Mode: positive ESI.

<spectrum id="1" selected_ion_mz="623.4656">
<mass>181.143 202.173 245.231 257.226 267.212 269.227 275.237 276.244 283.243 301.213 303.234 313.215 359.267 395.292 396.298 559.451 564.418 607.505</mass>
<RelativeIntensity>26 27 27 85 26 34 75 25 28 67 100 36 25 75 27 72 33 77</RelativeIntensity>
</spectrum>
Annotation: Tentative composition C40H63O5+. Retention time: 9.4 min.

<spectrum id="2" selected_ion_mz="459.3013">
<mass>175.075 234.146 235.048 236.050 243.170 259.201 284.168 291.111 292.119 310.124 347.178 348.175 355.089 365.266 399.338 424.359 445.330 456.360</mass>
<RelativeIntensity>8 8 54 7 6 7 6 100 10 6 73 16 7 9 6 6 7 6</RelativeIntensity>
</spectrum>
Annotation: Tentative composition C28H44O3P+. This scan alone may not settle the call. Some main peaks are unassigned, so the spectrum may be mixed. Retention time: 9.4 min.

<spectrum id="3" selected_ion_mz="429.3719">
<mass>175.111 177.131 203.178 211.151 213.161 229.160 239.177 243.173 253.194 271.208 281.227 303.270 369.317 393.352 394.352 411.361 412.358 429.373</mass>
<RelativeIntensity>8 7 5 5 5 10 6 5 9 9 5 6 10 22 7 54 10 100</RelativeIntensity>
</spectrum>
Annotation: Composition C29H49O2+; not identified further. This scan alone may not settle the call. Estimated probability 0.98. Retention time: 9.4 min.
Peak assignments: 429.373: C29H49O2+ (precursor); 411.361: C29H47O+ (loss of H2O); 393.352: C29H45+ (loss of 2 H2O); 229.160: C16H21O+; 175.111: C12H15O+

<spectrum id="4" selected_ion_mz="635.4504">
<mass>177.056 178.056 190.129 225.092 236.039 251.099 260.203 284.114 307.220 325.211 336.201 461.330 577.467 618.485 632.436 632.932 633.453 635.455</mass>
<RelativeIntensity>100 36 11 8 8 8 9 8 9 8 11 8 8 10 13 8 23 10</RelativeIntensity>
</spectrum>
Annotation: Tentative composition C37H63O8+. This scan alone may not settle the call. Retention time: 9.4 min.

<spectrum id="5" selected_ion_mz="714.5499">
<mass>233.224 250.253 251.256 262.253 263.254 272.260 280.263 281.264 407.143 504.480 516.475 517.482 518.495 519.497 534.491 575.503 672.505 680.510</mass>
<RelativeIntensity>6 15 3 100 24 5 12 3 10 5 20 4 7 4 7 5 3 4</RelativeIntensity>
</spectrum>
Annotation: A weak lead: HexCer 34:2;O3, C40H75NO9, [M+H]+. Estimated probability 0.51. Retention time: 9.5 min.
Peak assignments: 575.503: C37H67O4+; 518.495: C34H64NO2+; 516.475: C34H62NO2+; 280.263: C18H34NO+; 262.253: C18H32N+; 250.253: C17H32N+

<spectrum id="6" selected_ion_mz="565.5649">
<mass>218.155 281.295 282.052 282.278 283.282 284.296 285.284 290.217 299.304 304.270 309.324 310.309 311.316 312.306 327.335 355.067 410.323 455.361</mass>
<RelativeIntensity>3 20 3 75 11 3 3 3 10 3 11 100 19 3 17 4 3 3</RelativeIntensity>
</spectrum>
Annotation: Composition C36H73N2O2+; not identified further. This scan alone may not settle the call. Retention time: 9.5 min.

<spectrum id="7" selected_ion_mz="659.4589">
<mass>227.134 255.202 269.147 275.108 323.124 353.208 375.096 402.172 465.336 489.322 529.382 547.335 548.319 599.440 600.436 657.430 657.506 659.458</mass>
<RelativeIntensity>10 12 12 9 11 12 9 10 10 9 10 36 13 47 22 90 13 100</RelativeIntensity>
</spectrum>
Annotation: C36H64N2NaO7+; most likely C36H64N2O7 as [M+Na]+. No structure assigned. Class: Carboxylic acids and derivatives. This scan alone may not settle the call. Estimated probability 0.84. Retention time: 9.5 min.
Peak assignments: 659.458: C36H64N2NaO7+ (precursor); 600.436: C35H61NaO6+•; 547.335: C28H48N2NaO7+; 489.322: C29H45O6+; 275.108: C19H15O2+; 269.147: C11H22N2NaO4+

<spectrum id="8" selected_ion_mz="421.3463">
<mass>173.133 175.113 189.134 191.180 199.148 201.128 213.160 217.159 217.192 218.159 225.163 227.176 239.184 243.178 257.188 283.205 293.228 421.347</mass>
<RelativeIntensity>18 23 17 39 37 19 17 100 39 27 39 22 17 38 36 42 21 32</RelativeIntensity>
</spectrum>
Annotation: Tentative composition C30H45O+. Retention time: 9.5 min.

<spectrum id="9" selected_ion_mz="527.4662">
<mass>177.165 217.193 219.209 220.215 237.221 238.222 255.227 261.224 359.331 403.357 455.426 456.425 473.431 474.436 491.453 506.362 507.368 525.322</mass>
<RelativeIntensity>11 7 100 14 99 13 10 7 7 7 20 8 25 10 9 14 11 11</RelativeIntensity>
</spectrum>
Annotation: Composition C32H63O5+; not identified further. Retention time: 9.6 min.

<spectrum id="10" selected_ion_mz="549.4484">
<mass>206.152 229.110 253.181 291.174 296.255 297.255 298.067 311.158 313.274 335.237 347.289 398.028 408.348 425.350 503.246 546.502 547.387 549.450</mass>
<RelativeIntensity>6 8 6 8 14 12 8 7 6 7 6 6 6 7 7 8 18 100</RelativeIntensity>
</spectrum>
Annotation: Tentative composition C32H62NaO5+. This ion alone may not settle the call. Retention time: 9.6 min.

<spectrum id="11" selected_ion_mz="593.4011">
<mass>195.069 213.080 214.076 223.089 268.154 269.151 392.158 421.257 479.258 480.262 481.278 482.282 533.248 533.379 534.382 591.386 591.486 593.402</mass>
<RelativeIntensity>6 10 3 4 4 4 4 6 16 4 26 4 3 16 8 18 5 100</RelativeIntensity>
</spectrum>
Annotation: [M+Na]+ of C32H58O8; best candidate, uncertain: tris(2-ethylhexyl) 2-acetyloxypropane-1,2,3-tricarboxylate, CCCCC(CC)COC(=O)CC(CC(=O)OCC(CC)CCCC)(OC(C)=O)C(=O)OCC(CC)CCCC. Retention time: 9.6 min.

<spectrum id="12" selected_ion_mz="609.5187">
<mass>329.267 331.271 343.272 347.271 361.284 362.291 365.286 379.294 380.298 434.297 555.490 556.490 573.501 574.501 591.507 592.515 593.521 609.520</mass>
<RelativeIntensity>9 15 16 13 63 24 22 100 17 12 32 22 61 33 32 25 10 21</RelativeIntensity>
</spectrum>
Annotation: Ranked ion formulas (unconfirmed): C36H69N2O5+ 0.90. Top candidate: [M+H]+ of C36H68N2O5. Under C36H69N2O5+: fragments: 591.507 C36H67N2O4+, 573.501 C36H65N2O3+, 555.490 C36H63N2O2+, 379.294 C22H39N2O3+, 362.291 C19H40NO5+, 329.267 C19H37O4+. Neutral losses: H2O to 591.507. Retention time: 9.6 min.

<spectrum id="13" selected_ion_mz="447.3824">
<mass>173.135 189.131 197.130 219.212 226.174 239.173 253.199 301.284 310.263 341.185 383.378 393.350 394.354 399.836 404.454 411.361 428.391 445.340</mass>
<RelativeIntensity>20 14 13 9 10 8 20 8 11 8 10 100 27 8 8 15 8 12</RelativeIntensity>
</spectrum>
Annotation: Composition C29H51O3+; not identified further. Some main peaks are unassigned, so the spectrum may be mixed. Retention time: 9.6 min.

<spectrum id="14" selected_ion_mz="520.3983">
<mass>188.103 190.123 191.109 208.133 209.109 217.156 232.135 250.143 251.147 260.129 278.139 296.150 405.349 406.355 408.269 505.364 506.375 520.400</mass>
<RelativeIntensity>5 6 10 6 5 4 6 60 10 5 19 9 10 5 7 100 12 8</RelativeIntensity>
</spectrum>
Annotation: Tentative composition C31H54NO5+. This scan alone may not settle the call. Some main peaks are unassigned, so the spectrum may be mixed. Retention time: 9.6 min.

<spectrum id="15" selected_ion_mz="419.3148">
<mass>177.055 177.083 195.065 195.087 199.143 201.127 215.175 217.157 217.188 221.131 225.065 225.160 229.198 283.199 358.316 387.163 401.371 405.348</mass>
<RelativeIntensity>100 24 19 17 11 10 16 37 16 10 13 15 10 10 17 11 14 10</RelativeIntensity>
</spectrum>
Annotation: Tentative composition C26H43O4+. Retention time: 9.6 min.

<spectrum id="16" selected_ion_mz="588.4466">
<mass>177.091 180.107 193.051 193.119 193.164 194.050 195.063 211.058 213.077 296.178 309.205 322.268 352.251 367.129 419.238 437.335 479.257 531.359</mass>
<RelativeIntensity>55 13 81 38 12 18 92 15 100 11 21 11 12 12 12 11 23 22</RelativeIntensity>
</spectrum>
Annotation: Tentative composition C32H62NO8+. This ion alone may not settle the call. Retention time: 9.6 min.

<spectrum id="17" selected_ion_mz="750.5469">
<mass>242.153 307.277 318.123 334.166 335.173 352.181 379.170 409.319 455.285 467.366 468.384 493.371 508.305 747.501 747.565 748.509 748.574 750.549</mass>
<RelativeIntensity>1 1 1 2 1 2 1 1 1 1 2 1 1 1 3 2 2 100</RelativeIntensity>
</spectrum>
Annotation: Composition C41H77NNaO9+; not identified further. This ion alone may not settle the call. Retention time: 9.7 min.

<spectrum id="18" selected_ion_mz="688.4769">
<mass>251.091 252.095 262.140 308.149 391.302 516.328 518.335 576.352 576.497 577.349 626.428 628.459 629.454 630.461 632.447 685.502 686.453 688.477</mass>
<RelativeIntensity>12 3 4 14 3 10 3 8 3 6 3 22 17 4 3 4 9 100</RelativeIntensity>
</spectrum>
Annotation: Tentative composition C38H67NNaO8+. This scan alone may not settle the call. Estimated probability 0.75. Retention time: 9.7 min.
Peak assignments: 688.477: C38H67NNaO8+ (precursor); 632.447: C35H63NNaO7+ (loss of C3H4O); 628.459: C38H62NO6+ (loss of H5NaO2); 576.352: C30H51NNaO8+; 516.328: C28H47NNaO6+; 308.149: C16H22NO5+; 262.140: C13H21NNaO3+; 251.091: C13H15O5+

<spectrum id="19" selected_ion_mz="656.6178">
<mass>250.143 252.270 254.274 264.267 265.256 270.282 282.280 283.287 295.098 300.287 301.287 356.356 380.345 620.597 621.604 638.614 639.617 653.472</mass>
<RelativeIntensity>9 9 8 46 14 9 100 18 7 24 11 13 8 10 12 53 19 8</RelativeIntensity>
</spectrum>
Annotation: Composition C40H82NO5+; not identified further. This scan alone may not settle the call. Retention time: 9.7 min.

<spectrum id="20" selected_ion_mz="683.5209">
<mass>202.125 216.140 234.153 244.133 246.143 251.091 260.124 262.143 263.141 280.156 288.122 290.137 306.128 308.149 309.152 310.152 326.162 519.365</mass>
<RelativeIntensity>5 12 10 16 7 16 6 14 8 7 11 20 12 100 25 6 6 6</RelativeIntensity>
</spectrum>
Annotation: Tentative composition C38H71N2O8+. This ion alone may not settle the call. Estimated probability 0.71. Retention time: 9.7 min.
Peak assignments: 519.365: C26H51N2O8+; 308.149: C16H22NO5+; 290.137: C16H20NO4+; 288.122: C16H18NO4+; 262.143: C15H20NO3+; 251.091: C13H15O5+; 244.133: C15H18NO2+

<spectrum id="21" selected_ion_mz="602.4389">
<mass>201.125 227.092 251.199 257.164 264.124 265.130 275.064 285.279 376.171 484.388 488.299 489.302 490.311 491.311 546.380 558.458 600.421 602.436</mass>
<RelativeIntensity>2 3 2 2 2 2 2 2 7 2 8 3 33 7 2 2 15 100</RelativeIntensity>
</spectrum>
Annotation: Tentative composition C34H61NNaO6+. Estimated probability 0.54. Retention time: 9.8 min.
Peak assignments: 602.436: C34H61NNaO6+ (precursor); 490.311: C26H45NNaO6+; 488.299: C26H43NNaO6+; 376.171: C18H27NNaO6+; 285.279: C18H37O2+; 264.124: C14H18NO4+; 251.199: C16H27O2+; 227.092: C11H15O5+; 201.125: C12H18NaO+

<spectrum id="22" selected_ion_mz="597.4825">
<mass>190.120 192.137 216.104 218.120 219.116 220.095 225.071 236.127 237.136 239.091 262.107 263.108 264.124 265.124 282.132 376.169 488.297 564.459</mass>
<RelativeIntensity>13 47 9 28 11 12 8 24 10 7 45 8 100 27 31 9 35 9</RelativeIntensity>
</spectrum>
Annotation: Tentative composition C34H65N2O6+. This ion alone may not settle the call. Retention time: 9.8 min.

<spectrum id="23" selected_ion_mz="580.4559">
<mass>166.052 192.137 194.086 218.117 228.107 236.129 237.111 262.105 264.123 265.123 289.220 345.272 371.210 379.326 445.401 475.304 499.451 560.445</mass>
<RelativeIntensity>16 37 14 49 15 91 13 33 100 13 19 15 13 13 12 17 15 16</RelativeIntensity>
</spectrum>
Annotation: Tentative composition C34H62NO6+. This ion alone may not settle the call. Retention time: 9.8 min.

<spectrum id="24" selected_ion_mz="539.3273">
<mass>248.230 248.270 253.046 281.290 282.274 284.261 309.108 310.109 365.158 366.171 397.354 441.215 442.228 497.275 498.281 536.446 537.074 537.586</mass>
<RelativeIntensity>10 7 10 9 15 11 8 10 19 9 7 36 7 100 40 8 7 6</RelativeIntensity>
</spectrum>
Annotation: Tentative composition C31H49NaO4P+. This ion alone may not settle the call. Retention time: 9.8 min.

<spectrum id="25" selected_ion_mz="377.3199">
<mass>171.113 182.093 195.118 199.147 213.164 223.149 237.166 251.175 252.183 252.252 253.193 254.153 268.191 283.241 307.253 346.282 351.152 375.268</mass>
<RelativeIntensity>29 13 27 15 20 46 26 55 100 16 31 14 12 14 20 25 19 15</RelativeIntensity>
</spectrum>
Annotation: Tentative composition C28H41+. This scan alone may not settle the call. Some main peaks are unassigned, so the spectrum may be mixed. Retention time: 9.9 min.

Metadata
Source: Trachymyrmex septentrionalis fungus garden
Acquired on: maXis
Sample: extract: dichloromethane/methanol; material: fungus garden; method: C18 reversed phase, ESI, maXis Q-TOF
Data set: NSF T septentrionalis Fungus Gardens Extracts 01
